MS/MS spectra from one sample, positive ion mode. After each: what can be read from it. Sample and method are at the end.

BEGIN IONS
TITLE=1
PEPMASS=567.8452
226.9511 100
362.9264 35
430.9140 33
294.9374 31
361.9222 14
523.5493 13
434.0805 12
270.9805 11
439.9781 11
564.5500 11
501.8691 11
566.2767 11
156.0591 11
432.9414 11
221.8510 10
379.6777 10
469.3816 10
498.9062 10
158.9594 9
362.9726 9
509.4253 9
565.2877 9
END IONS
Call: Likely inorganic or metal-containing ion. Retention time: 574 s.

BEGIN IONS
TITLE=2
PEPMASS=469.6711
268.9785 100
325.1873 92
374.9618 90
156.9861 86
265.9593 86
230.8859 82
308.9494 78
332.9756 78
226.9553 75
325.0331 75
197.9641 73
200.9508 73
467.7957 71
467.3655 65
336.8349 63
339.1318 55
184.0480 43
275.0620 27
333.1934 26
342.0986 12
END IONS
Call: Likely inorganic or metal-containing ion. Retention time: 582 s.

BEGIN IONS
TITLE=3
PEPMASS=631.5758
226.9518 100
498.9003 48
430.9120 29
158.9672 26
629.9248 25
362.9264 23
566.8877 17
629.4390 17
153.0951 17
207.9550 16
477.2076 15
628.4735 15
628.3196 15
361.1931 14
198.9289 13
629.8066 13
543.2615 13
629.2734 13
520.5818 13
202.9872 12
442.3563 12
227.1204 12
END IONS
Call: Likely inorganic or metal-containing ion. Retention time: 587 s.

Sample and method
Organism or sample type: Homo sapiens
Acquired on: maXis
Clinical group: healthy
Extract: ethanol-water (1:1)
Material: skin swab
Method: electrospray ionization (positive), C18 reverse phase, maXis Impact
Study: 3D molecular analysis of skin surface -man -Woman. MS/MS Data
MassIVE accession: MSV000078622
